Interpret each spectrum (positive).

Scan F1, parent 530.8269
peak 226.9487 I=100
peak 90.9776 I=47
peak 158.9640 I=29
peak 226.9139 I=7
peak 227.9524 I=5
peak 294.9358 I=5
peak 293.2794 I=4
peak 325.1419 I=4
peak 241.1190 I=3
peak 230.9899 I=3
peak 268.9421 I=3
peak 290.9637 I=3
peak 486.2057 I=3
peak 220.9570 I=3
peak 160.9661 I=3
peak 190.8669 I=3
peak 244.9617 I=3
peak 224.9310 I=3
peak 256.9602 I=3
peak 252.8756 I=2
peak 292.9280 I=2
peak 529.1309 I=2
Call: Likely inorganic or metal-containing ion. tR 605 s.

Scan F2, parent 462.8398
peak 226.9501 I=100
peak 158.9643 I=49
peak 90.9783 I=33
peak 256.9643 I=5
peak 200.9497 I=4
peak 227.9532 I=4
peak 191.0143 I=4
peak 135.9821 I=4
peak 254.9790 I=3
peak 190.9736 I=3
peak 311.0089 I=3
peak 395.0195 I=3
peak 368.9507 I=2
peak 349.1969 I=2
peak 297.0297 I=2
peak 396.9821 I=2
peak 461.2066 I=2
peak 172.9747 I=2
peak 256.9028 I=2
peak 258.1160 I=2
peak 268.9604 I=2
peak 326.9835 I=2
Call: Likely inorganic or metal-containing ion. tR 629 s.

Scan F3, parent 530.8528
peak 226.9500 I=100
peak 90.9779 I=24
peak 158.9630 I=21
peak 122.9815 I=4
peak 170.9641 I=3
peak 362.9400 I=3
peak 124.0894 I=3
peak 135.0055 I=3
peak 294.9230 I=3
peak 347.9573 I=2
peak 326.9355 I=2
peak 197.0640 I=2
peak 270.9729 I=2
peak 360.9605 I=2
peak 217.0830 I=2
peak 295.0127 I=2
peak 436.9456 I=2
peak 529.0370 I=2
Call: Likely inorganic or metal-containing ion. tR 600 s.

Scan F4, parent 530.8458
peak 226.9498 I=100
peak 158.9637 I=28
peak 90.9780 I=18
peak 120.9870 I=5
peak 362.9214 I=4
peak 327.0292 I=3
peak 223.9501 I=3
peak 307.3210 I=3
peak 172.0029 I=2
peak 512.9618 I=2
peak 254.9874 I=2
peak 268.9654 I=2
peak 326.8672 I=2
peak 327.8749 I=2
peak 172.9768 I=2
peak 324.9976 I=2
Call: Likely inorganic or metal-containing ion. tR 617 s.

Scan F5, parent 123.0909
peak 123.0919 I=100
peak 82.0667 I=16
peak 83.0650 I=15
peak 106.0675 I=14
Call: Ion formula probably C7H11N2+. A better scan would help confirm this. tR 631 s.

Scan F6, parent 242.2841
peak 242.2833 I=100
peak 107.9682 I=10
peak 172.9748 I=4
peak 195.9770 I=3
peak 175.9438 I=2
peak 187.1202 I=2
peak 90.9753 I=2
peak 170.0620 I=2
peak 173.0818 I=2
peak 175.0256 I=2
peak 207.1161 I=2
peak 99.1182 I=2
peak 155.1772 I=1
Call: Ion formula probably C16H36N+. tR 607 s.

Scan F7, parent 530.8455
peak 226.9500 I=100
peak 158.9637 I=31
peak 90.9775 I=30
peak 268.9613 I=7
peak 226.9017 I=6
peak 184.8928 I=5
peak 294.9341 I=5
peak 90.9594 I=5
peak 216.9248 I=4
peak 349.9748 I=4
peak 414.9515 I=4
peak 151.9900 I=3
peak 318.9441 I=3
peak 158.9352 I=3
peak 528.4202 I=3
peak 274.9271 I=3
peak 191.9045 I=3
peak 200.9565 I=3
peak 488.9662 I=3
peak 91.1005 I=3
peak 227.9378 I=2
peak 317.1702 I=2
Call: Likely inorganic or metal-containing ion. tR 593 s.

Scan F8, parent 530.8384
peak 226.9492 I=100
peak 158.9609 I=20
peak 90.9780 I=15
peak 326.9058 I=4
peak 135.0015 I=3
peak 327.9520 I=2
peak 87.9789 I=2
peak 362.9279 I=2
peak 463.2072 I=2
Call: Reads as salt cluster ion (C5H9O12Cl2Na7K+). A better scan would help confirm this. tR 626 s.

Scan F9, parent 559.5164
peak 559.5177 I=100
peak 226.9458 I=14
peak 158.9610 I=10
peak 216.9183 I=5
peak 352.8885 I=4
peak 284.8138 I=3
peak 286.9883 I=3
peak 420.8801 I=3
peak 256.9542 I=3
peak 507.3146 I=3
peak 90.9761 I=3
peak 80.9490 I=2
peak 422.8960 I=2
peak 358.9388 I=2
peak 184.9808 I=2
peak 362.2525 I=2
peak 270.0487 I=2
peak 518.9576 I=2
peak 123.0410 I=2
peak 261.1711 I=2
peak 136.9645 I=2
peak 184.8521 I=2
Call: Ion formula probably C34H68N2NaO2+. This ion alone may not settle the call. tR 620 s.

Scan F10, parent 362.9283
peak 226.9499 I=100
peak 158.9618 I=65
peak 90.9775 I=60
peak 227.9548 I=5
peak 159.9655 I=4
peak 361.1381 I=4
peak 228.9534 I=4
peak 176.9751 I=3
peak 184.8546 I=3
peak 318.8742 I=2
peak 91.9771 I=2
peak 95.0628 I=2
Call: Likely inorganic or metal-containing ion. tR 596 s.

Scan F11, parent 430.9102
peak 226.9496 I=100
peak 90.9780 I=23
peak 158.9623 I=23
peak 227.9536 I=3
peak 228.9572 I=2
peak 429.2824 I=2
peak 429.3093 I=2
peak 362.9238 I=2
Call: Likely inorganic or metal-containing ion. tR 613 s.

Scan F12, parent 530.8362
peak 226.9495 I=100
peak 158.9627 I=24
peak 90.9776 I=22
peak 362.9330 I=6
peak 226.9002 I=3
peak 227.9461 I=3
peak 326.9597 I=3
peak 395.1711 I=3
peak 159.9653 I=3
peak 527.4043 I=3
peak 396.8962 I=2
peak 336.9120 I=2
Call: Likely inorganic or metal-containing ion. tR 599 s.

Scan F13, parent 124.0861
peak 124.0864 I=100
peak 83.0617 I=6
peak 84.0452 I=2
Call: Ion formula probably C6H10N3+. A better scan would help confirm this. tR 623 s.

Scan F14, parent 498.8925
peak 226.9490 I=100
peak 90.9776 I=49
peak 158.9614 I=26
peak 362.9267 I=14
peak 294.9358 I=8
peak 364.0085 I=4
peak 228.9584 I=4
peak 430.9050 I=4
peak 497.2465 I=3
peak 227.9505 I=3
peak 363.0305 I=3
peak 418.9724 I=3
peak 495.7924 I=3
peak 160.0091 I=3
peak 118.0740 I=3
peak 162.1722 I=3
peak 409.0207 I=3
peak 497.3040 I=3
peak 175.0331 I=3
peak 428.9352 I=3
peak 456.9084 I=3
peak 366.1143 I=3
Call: Likely inorganic or metal-containing ion. tR 612 s.

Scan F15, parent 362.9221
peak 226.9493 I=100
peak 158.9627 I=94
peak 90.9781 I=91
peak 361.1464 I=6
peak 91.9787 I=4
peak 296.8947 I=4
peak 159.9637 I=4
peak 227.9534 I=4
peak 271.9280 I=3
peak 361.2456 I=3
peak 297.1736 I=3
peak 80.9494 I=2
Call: Likely inorganic or metal-containing ion. tR 630 s.

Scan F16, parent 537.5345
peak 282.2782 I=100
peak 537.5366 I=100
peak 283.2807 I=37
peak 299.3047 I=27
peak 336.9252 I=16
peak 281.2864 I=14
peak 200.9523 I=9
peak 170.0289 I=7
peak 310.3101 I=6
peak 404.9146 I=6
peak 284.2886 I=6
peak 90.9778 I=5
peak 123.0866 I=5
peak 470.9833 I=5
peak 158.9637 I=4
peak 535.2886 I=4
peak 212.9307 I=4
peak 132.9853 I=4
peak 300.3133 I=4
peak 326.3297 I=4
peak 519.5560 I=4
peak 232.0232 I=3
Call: Ion formula probably C34H69N2O2+. tR 622 s.
Peak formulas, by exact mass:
- 282.2782 = C18H36NO+
- 299.3047 = C18H39N2O+
- 310.3101 = C20H40NO+
- 537.5366 = C34H69N2O2+ precursor
Candidates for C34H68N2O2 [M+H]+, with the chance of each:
- N-[2-(hexadecanoylamino)ethyl]hexadecanamide, CCCCCCCCCCCCCCCC(=O)NCCNC(=O)CCCCCCCCCCCCCCC: 0.38
- something else: 0.62

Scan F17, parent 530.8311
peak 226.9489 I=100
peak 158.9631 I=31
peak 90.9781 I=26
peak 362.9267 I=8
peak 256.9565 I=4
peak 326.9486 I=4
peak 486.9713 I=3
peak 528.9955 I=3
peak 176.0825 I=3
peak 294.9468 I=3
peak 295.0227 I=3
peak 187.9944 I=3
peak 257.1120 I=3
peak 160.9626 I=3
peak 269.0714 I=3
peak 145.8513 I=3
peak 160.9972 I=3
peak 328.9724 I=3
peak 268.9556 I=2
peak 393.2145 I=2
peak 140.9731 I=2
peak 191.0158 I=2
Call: Likely inorganic or metal-containing ion. tR 629 s.

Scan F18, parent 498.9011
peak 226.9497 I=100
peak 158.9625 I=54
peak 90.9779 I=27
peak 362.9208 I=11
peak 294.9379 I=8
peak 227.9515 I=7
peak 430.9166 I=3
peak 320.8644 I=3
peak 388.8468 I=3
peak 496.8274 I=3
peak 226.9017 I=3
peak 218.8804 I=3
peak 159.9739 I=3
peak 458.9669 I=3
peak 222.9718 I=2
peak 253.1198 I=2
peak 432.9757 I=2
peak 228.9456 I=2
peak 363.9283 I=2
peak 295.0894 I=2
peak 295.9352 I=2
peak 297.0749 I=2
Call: Likely inorganic or metal-containing ion. tR 614 s.

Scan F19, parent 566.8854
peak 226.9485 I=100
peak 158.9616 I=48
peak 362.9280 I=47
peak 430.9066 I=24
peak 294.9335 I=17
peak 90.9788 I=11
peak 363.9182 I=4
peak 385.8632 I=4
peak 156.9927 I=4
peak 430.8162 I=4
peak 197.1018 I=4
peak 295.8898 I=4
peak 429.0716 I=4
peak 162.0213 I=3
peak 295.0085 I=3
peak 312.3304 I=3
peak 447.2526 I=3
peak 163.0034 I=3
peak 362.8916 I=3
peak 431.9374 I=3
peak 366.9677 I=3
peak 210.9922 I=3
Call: Likely inorganic or metal-containing ion. tR 629 s.

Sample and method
Acquired on: impact
Run type: blank
Method: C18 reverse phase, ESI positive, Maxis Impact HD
Data set: Malawi Legume Study
Accession: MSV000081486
